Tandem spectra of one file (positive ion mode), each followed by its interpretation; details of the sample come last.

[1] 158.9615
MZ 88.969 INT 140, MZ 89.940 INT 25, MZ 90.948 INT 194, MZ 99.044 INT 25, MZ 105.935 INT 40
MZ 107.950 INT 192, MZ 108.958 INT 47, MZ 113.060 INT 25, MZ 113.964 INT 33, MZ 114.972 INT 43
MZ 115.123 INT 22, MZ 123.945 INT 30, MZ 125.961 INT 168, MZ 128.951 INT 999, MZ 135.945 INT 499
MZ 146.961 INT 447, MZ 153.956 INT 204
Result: Reads as inorganic or metal-containing ion. Retention time: 0.5 min.

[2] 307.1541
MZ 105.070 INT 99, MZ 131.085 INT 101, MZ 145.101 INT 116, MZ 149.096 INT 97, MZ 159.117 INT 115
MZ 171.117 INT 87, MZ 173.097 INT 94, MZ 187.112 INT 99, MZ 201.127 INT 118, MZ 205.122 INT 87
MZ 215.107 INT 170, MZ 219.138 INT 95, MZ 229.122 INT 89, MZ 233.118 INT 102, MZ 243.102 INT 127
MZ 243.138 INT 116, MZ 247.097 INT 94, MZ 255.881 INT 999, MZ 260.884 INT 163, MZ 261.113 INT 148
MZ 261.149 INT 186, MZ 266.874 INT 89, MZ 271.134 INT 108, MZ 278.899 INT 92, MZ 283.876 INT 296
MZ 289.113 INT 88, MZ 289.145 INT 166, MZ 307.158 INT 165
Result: Peaks explained: 261.149 C16H21O3+, 215.107 C14H15O2+. C17H23O5+; most likely C17H22O5 as [M+H]+. No structure assigned. Retention time: 0.5 min.

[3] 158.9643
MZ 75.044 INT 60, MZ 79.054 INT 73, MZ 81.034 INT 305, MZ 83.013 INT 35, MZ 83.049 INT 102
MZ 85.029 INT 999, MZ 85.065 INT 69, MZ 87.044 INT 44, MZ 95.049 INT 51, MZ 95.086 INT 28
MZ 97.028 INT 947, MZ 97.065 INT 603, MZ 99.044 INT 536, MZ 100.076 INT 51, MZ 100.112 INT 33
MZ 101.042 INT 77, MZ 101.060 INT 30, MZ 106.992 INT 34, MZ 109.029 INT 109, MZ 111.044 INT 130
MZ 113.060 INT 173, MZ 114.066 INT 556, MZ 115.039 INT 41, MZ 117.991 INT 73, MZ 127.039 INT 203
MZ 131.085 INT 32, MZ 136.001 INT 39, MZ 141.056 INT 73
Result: Reads as inorganic or metal-containing ion. This scan alone may not settle the call. Retention time: 0.6 min.

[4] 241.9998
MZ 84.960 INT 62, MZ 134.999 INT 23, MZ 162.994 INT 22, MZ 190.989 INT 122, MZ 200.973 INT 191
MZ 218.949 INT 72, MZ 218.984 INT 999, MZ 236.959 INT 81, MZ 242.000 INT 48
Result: Reads as inorganic or metal-containing ion. Retention time: 0.6 min.

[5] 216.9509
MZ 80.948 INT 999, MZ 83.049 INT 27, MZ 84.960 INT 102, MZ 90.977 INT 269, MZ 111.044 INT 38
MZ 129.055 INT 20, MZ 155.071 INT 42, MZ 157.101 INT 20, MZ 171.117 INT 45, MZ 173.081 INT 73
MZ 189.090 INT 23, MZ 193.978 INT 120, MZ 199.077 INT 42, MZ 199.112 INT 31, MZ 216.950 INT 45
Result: Reads as inorganic or metal-containing ion. Retention time: 0.6 min.

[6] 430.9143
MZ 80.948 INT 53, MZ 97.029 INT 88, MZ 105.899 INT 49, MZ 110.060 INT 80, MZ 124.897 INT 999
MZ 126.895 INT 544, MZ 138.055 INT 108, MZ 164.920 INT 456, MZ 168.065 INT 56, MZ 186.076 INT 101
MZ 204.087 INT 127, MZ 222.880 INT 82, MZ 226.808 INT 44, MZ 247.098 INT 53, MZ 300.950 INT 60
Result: Reads as inorganic or metal-containing ion. Retention time: 0.6 min.

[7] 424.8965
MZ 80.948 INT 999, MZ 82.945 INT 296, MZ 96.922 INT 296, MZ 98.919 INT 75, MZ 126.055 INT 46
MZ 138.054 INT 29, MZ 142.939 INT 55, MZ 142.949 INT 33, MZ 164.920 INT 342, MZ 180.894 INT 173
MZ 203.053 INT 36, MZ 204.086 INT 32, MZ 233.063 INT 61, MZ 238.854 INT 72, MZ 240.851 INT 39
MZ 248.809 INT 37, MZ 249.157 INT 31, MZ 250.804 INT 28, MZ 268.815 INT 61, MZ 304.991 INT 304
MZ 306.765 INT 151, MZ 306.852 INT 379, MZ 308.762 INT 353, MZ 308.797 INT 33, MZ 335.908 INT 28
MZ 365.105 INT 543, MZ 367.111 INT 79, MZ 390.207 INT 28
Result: Reads as inorganic or metal-containing ion. Retention time: 0.6 min.

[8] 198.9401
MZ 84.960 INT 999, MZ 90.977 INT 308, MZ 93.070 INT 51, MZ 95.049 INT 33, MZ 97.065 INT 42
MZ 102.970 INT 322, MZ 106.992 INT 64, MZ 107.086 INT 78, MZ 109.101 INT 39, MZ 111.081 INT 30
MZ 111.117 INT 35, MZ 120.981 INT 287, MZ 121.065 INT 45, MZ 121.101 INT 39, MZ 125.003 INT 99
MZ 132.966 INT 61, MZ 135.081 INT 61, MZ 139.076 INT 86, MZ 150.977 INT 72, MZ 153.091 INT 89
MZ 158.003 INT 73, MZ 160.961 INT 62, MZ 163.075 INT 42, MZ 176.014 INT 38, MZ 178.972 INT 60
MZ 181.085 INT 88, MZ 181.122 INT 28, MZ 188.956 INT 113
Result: Probably not a sample metabolite as such: calcium adduct ion, CaCH3O9+. Retention time: 0.6 min.

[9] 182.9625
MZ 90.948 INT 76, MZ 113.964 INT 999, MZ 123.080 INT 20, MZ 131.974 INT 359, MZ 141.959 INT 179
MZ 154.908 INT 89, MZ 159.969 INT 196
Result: Reads as inorganic or metal-containing ion. Retention time: 0.6 min.

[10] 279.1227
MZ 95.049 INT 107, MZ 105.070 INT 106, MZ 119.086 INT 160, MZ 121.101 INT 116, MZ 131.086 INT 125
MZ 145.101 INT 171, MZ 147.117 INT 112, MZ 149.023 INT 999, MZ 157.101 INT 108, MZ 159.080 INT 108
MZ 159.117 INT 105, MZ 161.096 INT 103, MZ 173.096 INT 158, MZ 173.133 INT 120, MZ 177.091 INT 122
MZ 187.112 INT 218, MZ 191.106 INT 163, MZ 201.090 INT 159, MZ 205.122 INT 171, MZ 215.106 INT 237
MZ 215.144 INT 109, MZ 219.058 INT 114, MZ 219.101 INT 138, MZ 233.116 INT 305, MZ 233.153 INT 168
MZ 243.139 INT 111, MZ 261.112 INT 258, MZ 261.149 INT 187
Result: Fragment formulas: 261.112 C15H17O4+, 215.106 C14H15O2+, 205.122 C13H17O2+, 187.112 C13H15O+, 149.023 C8H5O3+, 145.101 C11H13+. C15H19O5+; most likely C15H18O5 as [M+H]+. No structure assigned. Retention time: 0.4 min.

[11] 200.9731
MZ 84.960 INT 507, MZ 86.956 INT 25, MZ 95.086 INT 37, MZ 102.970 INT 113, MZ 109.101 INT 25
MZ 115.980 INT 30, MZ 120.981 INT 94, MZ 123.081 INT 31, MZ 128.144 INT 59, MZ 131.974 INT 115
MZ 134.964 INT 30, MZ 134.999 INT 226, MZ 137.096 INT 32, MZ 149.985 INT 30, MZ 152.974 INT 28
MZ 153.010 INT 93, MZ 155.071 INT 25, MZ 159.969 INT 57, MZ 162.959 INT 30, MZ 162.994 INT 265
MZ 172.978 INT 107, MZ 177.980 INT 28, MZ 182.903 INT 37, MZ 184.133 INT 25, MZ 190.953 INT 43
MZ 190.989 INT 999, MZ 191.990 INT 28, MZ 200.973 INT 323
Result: Probably not a sample metabolite as such: calcium adduct ion, CaC8H3NO3+. Retention time: 0.6 min.

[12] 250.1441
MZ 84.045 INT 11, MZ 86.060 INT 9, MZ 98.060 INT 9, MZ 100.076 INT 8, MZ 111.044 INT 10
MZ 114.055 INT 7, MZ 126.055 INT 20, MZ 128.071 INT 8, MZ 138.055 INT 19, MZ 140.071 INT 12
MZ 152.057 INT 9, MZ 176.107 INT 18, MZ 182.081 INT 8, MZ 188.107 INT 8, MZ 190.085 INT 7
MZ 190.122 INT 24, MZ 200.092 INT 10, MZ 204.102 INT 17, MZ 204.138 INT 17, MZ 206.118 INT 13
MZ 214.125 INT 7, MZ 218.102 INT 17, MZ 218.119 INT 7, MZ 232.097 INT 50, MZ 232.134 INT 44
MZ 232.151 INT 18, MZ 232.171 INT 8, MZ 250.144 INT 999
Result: Fragment formulas: 232.134 C14H18NO2+, 190.122 C12H16NO+, 138.055 C7H8NO2+, 126.055 C6H8NO2+. The ion is C14H20NO3+. Retention time: 0.7 min.

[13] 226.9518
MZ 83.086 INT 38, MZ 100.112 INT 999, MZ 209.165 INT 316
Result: Probably not a sample metabolite as such: salt cluster ion, C3H3O6Na4+. This scan alone may not settle the call. Retention time: 0.6 min.

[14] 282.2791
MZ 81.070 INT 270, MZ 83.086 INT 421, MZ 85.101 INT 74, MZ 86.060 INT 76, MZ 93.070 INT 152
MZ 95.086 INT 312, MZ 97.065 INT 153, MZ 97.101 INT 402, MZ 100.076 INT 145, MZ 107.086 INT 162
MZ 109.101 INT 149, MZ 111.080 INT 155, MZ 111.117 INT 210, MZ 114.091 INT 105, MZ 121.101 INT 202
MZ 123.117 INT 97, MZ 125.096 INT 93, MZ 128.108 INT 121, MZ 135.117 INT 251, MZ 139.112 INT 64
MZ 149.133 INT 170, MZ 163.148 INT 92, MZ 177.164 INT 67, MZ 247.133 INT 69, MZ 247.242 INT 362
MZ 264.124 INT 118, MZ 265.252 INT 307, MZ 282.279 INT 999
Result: Assigned ions: 265.252 C18H33O+, 247.242 C18H31+, 97.101 C7H13+, 95.086 C7H11+, 83.086 C6H11+, 81.070 C6H9+. A weak lead: FA 18:1 amide, C18H35NO, [M+H]+. Retention time: 0.1 min.

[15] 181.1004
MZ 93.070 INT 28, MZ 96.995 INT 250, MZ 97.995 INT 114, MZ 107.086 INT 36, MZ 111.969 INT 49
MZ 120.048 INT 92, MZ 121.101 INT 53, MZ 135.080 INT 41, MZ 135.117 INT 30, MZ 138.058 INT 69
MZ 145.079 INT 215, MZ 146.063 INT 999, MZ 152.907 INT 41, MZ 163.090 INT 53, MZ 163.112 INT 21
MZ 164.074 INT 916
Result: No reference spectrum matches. Candidate ion formulas, none certain: C6H17N2O2S+ (52% of fragment height). The first would be C6H16N2O2S as [M+H]+. Under C6H17N2O2S+: fragments: 164.074 C6H14NO2S+, 146.063 C6H12NOS+, 145.079 C6H13N2S+. Mass differences fit NH3 to 164.074, H2O + NH3 to 146.063, 2 H2O to 145.079. Retention time: 0.6 min.

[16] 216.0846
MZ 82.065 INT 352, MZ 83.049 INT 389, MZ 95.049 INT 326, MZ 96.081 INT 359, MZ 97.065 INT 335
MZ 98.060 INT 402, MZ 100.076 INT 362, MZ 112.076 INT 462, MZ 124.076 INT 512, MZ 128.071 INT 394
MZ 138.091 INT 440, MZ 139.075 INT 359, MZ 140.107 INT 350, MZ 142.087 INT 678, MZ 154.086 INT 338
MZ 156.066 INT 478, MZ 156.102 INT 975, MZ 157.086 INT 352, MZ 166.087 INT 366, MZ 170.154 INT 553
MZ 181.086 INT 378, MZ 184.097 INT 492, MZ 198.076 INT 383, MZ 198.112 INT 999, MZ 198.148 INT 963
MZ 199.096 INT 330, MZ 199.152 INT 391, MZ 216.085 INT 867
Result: Tentative composition C7H15NNaO5+. This scan alone may not settle the call. Retention time: 0.6 min.

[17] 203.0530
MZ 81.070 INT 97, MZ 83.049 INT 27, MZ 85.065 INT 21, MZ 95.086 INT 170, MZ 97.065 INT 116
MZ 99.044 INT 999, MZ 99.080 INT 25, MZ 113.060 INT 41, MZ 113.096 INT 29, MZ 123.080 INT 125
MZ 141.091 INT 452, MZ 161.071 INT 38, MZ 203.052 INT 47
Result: Tentative composition C6H12NaO6+. This scan alone may not settle the call. Retention time: 0.7 min.

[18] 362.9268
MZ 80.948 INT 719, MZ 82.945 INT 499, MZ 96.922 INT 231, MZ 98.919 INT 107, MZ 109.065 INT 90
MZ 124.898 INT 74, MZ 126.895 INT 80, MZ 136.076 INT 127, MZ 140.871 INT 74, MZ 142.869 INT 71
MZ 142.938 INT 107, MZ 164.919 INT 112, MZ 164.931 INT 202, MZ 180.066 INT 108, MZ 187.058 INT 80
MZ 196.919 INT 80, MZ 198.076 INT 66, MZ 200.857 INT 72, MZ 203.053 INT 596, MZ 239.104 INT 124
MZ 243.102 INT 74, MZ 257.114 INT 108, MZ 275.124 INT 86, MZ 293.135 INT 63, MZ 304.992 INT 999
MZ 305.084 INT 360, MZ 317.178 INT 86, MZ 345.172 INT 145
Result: Reads as inorganic or metal-containing ion. Retention time: 0.6 min.

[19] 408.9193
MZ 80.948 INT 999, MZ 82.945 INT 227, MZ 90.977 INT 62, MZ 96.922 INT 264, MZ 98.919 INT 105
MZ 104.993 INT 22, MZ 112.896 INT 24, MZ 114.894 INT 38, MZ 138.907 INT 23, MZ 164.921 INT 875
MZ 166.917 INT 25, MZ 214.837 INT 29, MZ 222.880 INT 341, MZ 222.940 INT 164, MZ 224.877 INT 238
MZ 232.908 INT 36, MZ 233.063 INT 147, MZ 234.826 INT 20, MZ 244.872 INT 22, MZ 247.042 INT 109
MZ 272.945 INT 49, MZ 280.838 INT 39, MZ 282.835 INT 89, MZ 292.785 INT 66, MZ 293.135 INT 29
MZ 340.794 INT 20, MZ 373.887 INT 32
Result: Reads as inorganic or metal-containing ion. Retention time: 0.6 min.

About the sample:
Source given for the study: environmental samples
Acquired on: Q Exactive
Study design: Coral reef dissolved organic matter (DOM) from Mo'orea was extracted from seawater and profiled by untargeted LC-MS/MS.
Method: Q Exactive LC-MS/MS, PPL extract
Setting: coral reef, Mo'orea
Material: seawater DOM (PPL extract)
Study: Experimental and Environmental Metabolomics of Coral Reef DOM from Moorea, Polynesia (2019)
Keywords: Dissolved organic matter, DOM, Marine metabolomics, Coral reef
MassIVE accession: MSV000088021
